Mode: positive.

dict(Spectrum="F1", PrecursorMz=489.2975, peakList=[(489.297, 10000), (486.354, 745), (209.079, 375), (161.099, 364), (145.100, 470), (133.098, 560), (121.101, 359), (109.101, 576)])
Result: Best ion formula, uncertain: C30H42NaO4+. Another ion of the same compound would help confirm this. Confidence 0.74. Elutes at 522 s.
Peak formulas, by exact mass: m/z 489.297 precursor; m/z 209.079 C9H14NaO4+; m/z 145.100 C11H13+; m/z 121.101 C9H13+; m/z 109.101 C8H13+

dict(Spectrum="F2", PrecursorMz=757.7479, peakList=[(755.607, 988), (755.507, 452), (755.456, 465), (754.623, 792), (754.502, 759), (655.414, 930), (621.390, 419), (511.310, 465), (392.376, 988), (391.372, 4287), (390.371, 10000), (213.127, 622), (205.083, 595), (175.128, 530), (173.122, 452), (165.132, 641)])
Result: Likely formula C24H49NO ([2M+Na]+, ion C48H98N2NaO2+). Another ion of the same compound would help confirm this. Confidence 0.80. Elutes at 683 s.

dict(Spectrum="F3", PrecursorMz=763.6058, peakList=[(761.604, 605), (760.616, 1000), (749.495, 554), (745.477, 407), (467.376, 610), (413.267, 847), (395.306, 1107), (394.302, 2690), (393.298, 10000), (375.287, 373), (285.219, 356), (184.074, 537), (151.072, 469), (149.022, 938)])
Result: Best ion formula, uncertain: C44H84NaO8+. Confidence 0.78. Elutes at 596 s.
Peak formulas, by exact mass: m/z 467.376 C28H51O5+; m/z 151.072 C7H12NaO2+; m/z 149.022 C6H6NaO3+

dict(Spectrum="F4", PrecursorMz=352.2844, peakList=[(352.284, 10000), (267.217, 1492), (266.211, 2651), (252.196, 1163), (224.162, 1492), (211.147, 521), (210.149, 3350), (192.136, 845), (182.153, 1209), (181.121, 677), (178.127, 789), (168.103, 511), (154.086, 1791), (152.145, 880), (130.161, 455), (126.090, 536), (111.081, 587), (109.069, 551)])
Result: Best ion formula, uncertain: C21H38NO3+. Confidence 0.78. Elutes at 512 s.
Peak formulas, by exact mass: m/z 352.284 precursor; m/z 266.211 C16H28NO2+ loss of C5H10O; m/z 252.196 C15H26NO2+; m/z 210.149 C12H20NO2+; m/z 182.153 C11H20NO+; m/z 168.103 C9H14NO2+; m/z 154.086 C8H12NO2+; m/z 111.081 C7H11O+

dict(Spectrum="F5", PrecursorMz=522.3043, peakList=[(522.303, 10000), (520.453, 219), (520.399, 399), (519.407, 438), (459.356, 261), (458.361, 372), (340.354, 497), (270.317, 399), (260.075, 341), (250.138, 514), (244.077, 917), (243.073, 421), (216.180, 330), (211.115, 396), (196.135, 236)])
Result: Best ion formula, uncertain: C26H45NNaO8+. A better scan would help confirm this. Elutes at 671 s.

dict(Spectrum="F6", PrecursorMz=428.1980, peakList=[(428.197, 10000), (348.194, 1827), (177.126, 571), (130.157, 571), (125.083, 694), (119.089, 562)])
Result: Best ion formula, uncertain: C29H27NNaO+. Another ion of the same compound would help confirm this. Elutes at 460 s.

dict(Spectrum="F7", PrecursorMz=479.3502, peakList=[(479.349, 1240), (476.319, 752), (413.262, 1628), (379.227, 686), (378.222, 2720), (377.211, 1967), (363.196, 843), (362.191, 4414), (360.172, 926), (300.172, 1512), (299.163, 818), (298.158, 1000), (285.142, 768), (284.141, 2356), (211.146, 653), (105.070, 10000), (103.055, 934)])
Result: Low-mass fragments fit 105.070 C8H9+, 103.055 C8H7+. Elutes at 584 s.

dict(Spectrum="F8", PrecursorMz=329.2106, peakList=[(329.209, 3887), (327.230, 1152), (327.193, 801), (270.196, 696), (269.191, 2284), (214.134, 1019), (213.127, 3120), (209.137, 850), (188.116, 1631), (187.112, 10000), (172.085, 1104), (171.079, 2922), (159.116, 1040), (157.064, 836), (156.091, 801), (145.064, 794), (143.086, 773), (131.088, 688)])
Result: Best ion formula, uncertain: C19H30NaO3+. Another ion of the same compound would help confirm this. Confidence 0.55. Elutes at 397 s.
Peak formulas, by exact mass: m/z 329.209 precursor; m/z 269.191 C19H25O+ loss of H5NaO2; m/z 187.112 C13H15O+; m/z 171.079 C12H11O+; m/z 157.064 C9H10NaO+; m/z 145.064 C10H9O+; m/z 143.086 C11H11+

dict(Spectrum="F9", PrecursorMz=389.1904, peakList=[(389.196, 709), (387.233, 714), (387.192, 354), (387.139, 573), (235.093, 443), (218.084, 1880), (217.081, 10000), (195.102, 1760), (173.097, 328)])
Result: Ranked ion formulas (unconfirmed): C21H29N2O3S+ (score 0.16, explains 69%). Elutes at 171 s.

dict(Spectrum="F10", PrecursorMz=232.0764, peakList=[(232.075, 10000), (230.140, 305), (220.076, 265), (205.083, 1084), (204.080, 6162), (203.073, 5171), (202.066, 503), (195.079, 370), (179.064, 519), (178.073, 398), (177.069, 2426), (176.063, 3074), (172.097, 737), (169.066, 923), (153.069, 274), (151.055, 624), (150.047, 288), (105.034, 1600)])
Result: Best ion formula, uncertain: C16H10NO+. Confidence 0.66. Elutes at 485 s.
Peak formulas, by exact mass: m/z 232.075 precursor; m/z 204.080 C15H10N+ loss of CO; m/z 203.073 C15H9N+•; m/z 202.066 C15H8N+ loss of CH2O; m/z 177.069 C14H9+ loss of C2HNO; m/z 176.063 C14H8+•; m/z 151.055 C12H7+ loss of C4H3NO; m/z 105.034 C7H5O+
Structure candidates, most likely first: 2-(10-oxoanthracen-9-ylidene)acetonitrile, N#CC=C1c2ccccc2C(=O)c2ccccc21 as [M+H]+ (18%); 2-Cyano-3,3-diphenylacrylic acid, N#CC(C(=O)O)=C(c1ccccc1)c1ccccc1 as [M+H-H2O]+ (7%); none of these (75%)

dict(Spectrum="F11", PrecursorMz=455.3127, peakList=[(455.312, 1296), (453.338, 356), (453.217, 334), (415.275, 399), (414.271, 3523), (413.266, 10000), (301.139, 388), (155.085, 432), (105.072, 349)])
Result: Best ion formula, uncertain: C27H44NaO4+. Confidence 0.58. Elutes at 593 s.
Peak formulas, by exact mass: m/z 455.312 precursor; m/z 413.266 C24H38NaO4+ loss of C3H6; m/z 155.085 C12H11+
Structure candidates for C27H44O4 [M+Na]+, most likely first: 1-O-hexadecyl 2-O-propan-2-yl benzene-1,2-dicarboxylate, CCCCCCCCCCCCCCCCOC(=O)c1ccccc1C(=O)OC(C)C (29%); none of these (71%)

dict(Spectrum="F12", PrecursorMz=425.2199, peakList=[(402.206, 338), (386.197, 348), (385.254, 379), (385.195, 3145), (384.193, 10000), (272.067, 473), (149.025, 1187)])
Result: Best ion formula, uncertain: C26H30N2NaO2+. Another ion of the same compound would help confirm this. Confidence 0.67. Elutes at 487 s.
Peak formulas, by exact mass: m/z 272.067 C16H11NNaO2+

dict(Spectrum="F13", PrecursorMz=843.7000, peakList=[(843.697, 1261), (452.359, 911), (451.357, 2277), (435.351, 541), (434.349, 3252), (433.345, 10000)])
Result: Best ion formula, uncertain: C58H92NaO2+. Confidence 0.85. Elutes at 730 s.

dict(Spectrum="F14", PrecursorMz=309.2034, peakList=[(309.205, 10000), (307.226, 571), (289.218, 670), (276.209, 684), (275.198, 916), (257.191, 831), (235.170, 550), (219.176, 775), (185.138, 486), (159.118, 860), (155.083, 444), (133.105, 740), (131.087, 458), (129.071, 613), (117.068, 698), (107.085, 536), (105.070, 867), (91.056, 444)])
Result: Best ion formula, uncertain: C16H30NaO4+. Elutes at 407 s.

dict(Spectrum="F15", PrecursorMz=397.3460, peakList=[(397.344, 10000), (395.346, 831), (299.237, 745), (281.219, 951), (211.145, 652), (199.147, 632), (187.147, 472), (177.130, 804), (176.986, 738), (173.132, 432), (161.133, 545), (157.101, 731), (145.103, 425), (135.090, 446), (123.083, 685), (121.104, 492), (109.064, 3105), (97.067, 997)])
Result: Best ion formula, uncertain: C28H45O+. Elutes at 671 s.

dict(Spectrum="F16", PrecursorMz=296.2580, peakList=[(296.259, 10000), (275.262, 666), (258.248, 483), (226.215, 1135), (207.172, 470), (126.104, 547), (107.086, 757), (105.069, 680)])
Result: Likely formula C18H33NO2 ([M+H]+, ion C18H34NO2+). Confidence 0.74. Elutes at 258 s.
Peak formulas, by exact mass: m/z 296.259 precursor; m/z 226.215 C14H28NO+ loss of C4H6O; m/z 107.086 C8H11+; m/z 105.069 C8H9+

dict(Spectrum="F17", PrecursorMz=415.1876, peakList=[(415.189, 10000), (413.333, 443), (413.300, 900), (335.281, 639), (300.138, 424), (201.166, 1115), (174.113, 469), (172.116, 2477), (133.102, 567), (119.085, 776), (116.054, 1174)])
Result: Likely formula C18H36N2OS3 ([M+Na]+, ion C18H36N2NaOS3+). Another ion of the same compound would help confirm this. Confidence 0.78. Elutes at 540 s.
Peak formulas, by exact mass: m/z 415.189 precursor; m/z 201.166 C12H25S+; m/z 172.116 C9H18NS+; m/z 119.085 C9H11+; m/z 116.054 C5H10NS+

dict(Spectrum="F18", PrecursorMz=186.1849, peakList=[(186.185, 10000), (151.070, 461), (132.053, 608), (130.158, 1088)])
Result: Likely formula C11H23NO ([M+H]+, ion C11H24NO+). Class: Carboxylic acids and derivatives. Confidence 0.89. Elutes at 223 s.
Peak formulas, by exact mass: m/z 186.185 precursor; m/z 130.158 C8H20N+ loss of C3H4O

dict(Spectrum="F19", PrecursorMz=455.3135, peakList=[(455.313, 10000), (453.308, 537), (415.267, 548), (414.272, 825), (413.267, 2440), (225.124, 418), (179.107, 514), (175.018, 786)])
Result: Best ion formula, uncertain: C27H44NaO4+. Confidence 0.50. Elutes at 637 s.
Peak formulas, by exact mass: m/z 413.267 C24H38NaO4+ loss of C3H6; m/z 225.124 C14H18NaO+; m/z 179.107 C11H15O2+

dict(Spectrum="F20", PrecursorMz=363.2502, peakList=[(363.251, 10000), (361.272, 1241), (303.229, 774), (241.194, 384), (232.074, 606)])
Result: Best ion formula, uncertain: C20H36NaO4+. Elutes at 529 s.

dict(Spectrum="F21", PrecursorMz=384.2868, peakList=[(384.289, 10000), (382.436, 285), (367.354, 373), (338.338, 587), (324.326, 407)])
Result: The ion is C23H39NNaO2+. Another ion of the same compound would help confirm this. Elutes at 589 s.

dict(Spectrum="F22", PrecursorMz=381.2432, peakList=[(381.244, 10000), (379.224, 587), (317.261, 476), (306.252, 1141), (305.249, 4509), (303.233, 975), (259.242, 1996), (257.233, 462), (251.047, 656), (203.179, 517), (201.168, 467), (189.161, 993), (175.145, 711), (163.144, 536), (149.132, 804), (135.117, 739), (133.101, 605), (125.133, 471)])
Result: Best ion formula, uncertain: C25H33O3+. Elutes at 450 s.

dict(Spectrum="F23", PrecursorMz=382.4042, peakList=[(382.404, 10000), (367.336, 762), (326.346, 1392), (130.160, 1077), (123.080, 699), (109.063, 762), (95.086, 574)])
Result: Best ion formula, uncertain: C25H52NO+. Elutes at 701 s.

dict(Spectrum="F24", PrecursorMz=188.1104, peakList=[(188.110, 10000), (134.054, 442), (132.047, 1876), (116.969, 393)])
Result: Likely formula C9H17NOS ([M+H]+, ion C9H18NOS+). Confidence 0.89. Elutes at 206 s.
Peak formulas, by exact mass: m/z 188.110 precursor; m/z 132.047 C5H10NOS+ loss of C4H8

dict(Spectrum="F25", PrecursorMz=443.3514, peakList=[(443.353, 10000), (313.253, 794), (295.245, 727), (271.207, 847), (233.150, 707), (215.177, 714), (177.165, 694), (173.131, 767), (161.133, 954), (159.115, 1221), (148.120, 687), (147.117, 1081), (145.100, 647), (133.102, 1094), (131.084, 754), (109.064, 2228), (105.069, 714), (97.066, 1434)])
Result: Likely formula C29H46O3 ([M+H]+, ion C29H47O3+). Class: Steroids and steroid derivatives. Confidence 0.84. Elutes at 543 s.
Peak formulas, by exact mass: m/z 443.353 precursor; m/z 313.253 C22H33O+; m/z 271.207 C19H27O+; m/z 173.131 C13H17+; m/z 161.133 C12H17+; m/z 147.117 C11H15+; m/z 145.100 C11H13+; m/z 133.102 C10H13+; m/z 109.064 C7H9O+; m/z 105.069 C8H9+; m/z 97.066 C6H9O+
Structure candidates for C29H46O3 [M+H]+, most likely first: C=CC(CCC(C)C1CCC2C3CCC4=CC(=O)CCC4(C)C3CCC12C)(OO)C(C)C (26%); CCC(CCC(C)C1CCC2C3CCC4=CC(=O)CCC4(C)C3CCC12C)C(C)C(=O)O (9%); Testosterone decanoate, CCCCCCCCCC(=O)OC1CCC2C3CCC4=CC(=O)CCC4(C)C3CCC12C (7%); none of these (58%)

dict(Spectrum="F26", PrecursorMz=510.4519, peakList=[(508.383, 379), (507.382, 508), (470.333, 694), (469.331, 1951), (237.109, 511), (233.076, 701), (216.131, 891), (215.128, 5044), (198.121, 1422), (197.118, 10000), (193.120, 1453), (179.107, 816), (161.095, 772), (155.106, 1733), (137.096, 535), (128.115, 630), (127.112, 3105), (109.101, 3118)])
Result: Ranked ion formulas (unconfirmed): C31H60NO4+ (score 0.74, explains 54%). If C31H60NO4+: peaks explained: 215.128 C11H19O4+, 197.118 C11H17O3+, 179.107 C11H15O2+, 155.106 C9H15O2+, 137.096 C9H13O+, 127.112 C8H15O+, 109.101 C8H13+. Elutes at 665 s.

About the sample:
Organism or sample type: Cyanobacteria
Acquired on: maXis
Data set: Cyanobacteria Plate 32 33 34
